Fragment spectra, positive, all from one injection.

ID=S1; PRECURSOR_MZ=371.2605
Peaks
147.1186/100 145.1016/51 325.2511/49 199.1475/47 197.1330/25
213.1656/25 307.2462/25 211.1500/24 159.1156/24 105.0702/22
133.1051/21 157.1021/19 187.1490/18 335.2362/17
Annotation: The ion is C24H35O3+. RT 5.6 min.
Annotated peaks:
m/z 335.2362 C24H31O+ (2 H2O lost)
m/z 325.2511 C23H33O+ (CH2O2 lost)
m/z 213.1656 C16H21+
m/z 211.1500 C16H19+
m/z 199.1475 C15H19+
m/z 197.1330 C15H17+
m/z 187.1490 C14H19+
m/z 157.1021 C12H13+
m/z 145.1016 C11H13+
m/z 105.0702 C8H9+
Structure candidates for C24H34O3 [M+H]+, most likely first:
CC(CCC(=O)O)C1CCC2C3C=CC4C=CCCC4(C)C3CC(=O)C12C (in silico) 0.10
3-Oxo-5beta-chola-8(14),11-dien-24-oic Acid, CC(CCC(=O)O)C1CCC2=C3CCC4CC(=O)CCC4(C)C3C=CC21C 0.04
not listed 0.86

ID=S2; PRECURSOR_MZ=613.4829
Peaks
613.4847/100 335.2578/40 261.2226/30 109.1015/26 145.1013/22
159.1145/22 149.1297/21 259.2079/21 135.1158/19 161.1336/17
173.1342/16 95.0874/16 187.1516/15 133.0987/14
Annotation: C39H65O5+; most likely C39H64O5 as [M+H]+. No structure assigned. RT 14.7 min.

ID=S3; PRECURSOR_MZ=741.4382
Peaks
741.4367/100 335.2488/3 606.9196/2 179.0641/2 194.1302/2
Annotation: Ion formula probably C37H66NaO13+. This ion alone may not settle the call. RT 8.5 min.

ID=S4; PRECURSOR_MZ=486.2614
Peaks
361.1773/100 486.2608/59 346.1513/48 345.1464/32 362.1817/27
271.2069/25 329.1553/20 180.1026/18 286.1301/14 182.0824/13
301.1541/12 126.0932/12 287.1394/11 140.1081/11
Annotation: C26H36N3O6+; most likely C26H35N3O6 as [M+H]+. No structure assigned. RT 3.9 min.
Annotated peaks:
m/z 486.2608 C26H36N3O6+ precursor
m/z 361.1773 C19H25N2O5+
m/z 346.1513 C18H22N2O5+•
m/z 345.1464 C18H21N2O5+
m/z 329.1553 C23H21O2+
m/z 301.1541 C17H21N2O3+
m/z 287.1394 C16H19N2O3+
m/z 286.1301 C13H20NO6+
m/z 271.2069 C19H27O+
m/z 182.0824 C9H12NO3+
m/z 180.1026 C10H14NO2+
m/z 140.1081 C8H14NO+

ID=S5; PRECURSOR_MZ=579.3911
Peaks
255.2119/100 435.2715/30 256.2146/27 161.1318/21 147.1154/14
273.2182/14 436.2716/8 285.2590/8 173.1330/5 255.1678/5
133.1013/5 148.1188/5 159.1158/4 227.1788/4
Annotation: Ion formula probably C33H55O8+. This spectrum alone may not be enough to confirm it. RT 5.7 min.
Annotated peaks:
m/z 285.2590 C21H33+
m/z 255.2119 C19H27+
m/z 173.1330 C13H17+
m/z 161.1318 C12H17+
m/z 133.1013 C10H13+
Structure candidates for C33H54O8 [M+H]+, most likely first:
Timosaponin a1, CC1CCC2(OC1)OC1CC3C4CCC5CC(OC6OC(CO)C(O)C(O)C6O)CCC5(C)C4CCC3(C)C1C2C 0.13
not listed 0.87

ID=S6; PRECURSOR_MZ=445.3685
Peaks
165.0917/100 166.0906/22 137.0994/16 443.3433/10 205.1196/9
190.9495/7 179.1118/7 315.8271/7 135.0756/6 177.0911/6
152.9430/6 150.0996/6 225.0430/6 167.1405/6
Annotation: Ion formula probably C29H49O3+. This ion alone may not settle the call. RT 8.9 min.
Annotated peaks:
m/z 177.0911 C11H13O2+
m/z 165.0917 C10H13O2+

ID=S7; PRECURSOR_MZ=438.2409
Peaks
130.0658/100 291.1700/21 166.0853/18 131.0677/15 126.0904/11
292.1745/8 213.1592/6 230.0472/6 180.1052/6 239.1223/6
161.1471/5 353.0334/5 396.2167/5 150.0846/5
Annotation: C25H32N3O4+; most likely C25H31N3O4 as [M+H]+. No structure assigned. RT 3.5 min.
Annotated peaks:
m/z 396.2167 C24H30NO4+ (CH2N2 lost)
m/z 291.1700 C16H23N2O3+
m/z 213.1592 C11H21N2O2+
m/z 130.0658 C9H8N+
m/z 126.0904 C7H12NO+

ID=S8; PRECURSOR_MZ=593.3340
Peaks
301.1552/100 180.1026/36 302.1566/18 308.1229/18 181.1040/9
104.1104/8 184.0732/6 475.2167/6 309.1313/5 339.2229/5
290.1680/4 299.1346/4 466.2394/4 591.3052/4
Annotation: C33H45N4O6+; most likely C33H44N4O6 as [M+H]+. No structure assigned. RT 7.5 min.
Annotated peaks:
m/z 466.2394 C31H32NO3+
m/z 339.2229 C13H31N4O6+
m/z 308.1229 C14H18N3O5+
m/z 301.1552 C17H21N2O3+
m/z 299.1346 C12H19N4O5+
m/z 180.1026 C10H14NO2+
Structure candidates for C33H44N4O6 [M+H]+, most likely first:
Urobilinogen, CCC1=C(C)C(Cc2[nH]c(Cc3[nH]c(CC4NC(=O)C(C)=C4CC)c(C)c3CCC(=O)O)c(CCC(=O)O)c2C)NC1=O 0.30
not listed 0.70

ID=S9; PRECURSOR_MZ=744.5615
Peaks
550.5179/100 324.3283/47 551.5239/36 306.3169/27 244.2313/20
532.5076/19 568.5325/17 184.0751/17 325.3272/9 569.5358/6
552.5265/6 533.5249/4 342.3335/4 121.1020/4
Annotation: C41H78NO10+; most likely C41H77NO10 as [M+H]+. No structure assigned. Class: Sphingolipids. RT 14.3 min.
Annotated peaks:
m/z 568.5325 C35H70NO4+
m/z 550.5179 C35H68NO3+
m/z 532.5076 C35H66NO2+
m/z 324.3283 C21H42NO+
m/z 306.3169 C21H40N+
m/z 184.0751 C12H10NO+
Structure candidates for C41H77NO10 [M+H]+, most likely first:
CCCCCCCCCCCCC(O)C(=O)NC(COC1OC(C(=O)O)C(O)C(O)C1O)C(O)CCCCCCCCCC1CC1CCCCCC 0.49
not listed 0.51

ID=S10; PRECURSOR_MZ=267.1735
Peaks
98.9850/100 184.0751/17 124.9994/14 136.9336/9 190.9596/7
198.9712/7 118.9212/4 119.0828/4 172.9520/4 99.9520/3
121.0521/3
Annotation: C12H28O4P+; most likely C12H27O4P as [M+H]+. No structure assigned. Class: Organic phosphoric acids and derivatives. RT 6.8 min.
Annotated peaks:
m/z 124.9994 C2H6O4P+
m/z 98.9850 H4O4P+

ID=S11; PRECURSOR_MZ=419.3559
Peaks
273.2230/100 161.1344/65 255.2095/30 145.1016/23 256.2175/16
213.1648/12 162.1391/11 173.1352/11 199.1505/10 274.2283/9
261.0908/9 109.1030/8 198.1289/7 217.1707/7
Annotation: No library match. Formula: undetermined. By mass alone: 145.1016 C11H13+. RT 5.9 min.

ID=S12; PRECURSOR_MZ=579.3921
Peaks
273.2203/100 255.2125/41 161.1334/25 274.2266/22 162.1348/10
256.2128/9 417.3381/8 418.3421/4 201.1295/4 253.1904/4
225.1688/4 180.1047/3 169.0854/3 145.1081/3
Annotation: [M+H]+ of C33H54O8; probably Timosaponin a1, CC1CCC2(OC1)OC1CC3C4CCC5CC(OC6OC(CO)C(O)C(O)C6O)CCC5(C)C4CCC3(C)C1C2C or a near isomer. RT 4.4 min.
Annotated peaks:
m/z 417.3381 C27H45O3+
m/z 273.2203 C19H29O+
m/z 255.2125 C19H27+
m/z 161.1334 C12H17+
Structure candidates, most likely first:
Timosaponin a1, CC1CCC2(OC1)OC1CC3C4CCC5CC(OC6OC(CO)C(O)C(O)C6O)CCC5(C)C4CCC3(C)C1C2C as [M+H]+ 0.20
Asparagoside B, CC(CCC1(O)OC2CC3C4CCC5CC(O)CCC5(C)C4CCC3(C)C2C1C)COC1OC(CO)C(O)C(O)C1O as [M+H-H2O]+ 0.07
not listed 0.73

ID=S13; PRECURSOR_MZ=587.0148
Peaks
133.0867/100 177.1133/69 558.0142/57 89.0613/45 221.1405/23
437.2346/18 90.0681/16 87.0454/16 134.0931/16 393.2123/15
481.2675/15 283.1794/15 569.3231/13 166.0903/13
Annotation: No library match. Formula: undetermined. By mass alone: 133.0867 C6H13O3+, 87.0454 C4H7O2+. Often a marker: 133.0867 (polyethylene glycol unit); isomers are possible. RT 3.4 min.

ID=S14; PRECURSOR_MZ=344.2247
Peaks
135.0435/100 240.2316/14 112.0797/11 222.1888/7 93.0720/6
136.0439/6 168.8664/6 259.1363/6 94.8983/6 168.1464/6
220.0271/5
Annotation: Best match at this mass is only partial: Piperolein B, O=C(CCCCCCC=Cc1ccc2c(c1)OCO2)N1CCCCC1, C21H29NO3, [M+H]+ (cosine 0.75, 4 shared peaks). Candidate ion formulas, none certain: C21H30NO3+ 0.25. RT 7.9 min.

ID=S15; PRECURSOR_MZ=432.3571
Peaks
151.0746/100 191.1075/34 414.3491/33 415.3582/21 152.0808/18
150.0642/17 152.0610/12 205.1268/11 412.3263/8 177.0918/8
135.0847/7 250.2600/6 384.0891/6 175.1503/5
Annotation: Ion formula probably C28H47O3+. What was isolated is the M+1 isotope of that ion. RT 12.3 min.

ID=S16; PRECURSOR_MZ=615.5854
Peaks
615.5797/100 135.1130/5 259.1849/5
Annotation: Tentatively CCCCCCCCCCCCCCCCCC(=O)NCCNC(=O)CCCCCCCCCCCCCCCCC or a related isomer (C38H76N2O2, [M+Na]+). This ion alone may not settle the call. RT 16.6 min.
Annotated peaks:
m/z 615.5797 C38H76N2NaO2+ precursor
m/z 135.1130 C5H15N2O2+

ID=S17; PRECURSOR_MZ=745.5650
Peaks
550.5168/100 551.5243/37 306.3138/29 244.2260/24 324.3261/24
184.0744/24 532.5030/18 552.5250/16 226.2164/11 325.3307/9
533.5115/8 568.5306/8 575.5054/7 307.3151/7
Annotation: C41H78NO10+; most likely C41H77NO10 as [M+H]+. No structure assigned. What was isolated is the M+1 isotope of that ion. RT 14.3 min.

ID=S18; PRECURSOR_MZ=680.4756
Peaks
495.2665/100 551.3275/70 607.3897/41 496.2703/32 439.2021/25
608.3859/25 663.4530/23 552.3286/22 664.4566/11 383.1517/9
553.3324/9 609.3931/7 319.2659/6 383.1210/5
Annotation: Ion formula probably C42H67NO4P+. RT 15.6 min.
Annotated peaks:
m/z 663.4530 C42H64O4P+ (NH3 lost)
m/z 608.3859 C37H55NO4P+ (C5H12 lost)
m/z 607.3897 C38H56O4P+ (C4H11N lost)
m/z 551.3275 C34H48O4P+
m/z 495.2665 C30H40O4P+
m/z 439.2021 C26H32O4P+

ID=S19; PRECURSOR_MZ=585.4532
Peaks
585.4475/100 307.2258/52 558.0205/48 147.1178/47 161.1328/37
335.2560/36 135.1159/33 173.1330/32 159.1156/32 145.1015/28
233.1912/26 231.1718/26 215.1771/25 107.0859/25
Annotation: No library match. Formula: undetermined. By mass alone: 173.1330 C13H17+, 161.1328 C12H17+, 147.1178 C11H15+, 145.1015 C11H13+, 107.0859 C8H11+. RT 13.8 min.

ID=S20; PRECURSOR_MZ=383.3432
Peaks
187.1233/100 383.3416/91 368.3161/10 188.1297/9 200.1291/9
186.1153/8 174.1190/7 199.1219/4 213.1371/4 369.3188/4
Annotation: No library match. Candidate ion formulas, none certain: C26H43N2+ 0.36. RT 16.7 min.

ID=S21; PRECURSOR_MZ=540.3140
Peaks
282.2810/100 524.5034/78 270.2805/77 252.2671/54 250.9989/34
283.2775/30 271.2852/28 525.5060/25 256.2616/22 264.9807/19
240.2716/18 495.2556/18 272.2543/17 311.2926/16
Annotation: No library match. Formula: undetermined. Neutral losses: C2H7N to 495.2556. RT 16.0 min.

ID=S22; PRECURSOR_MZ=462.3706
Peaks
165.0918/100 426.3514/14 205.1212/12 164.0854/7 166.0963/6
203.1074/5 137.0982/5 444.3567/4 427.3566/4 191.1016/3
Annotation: Ion formula probably C29H49O4+. What was isolated is the M+1 isotope of that ion. RT 8.9 min.

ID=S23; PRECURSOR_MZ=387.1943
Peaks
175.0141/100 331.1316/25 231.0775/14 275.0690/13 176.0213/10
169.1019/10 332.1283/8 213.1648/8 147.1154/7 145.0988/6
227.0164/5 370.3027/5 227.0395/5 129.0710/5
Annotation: Ion formula probably C21H27N2O5+. A better scan would help confirm this. RT 5.5 min.
Annotated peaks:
m/z 331.1316 C17H19N2O5+ (C4H8 lost)
m/z 231.0775 C12H11N2O3+
m/z 213.1648 C16H21+
m/z 169.1019 C13H13+
m/z 129.0710 C10H9+

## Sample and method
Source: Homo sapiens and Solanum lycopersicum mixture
MS platform: maXis
Material: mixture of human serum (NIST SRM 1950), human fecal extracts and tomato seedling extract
Extract: 70/30 methanol/water, SPE Oasis HLB
Study: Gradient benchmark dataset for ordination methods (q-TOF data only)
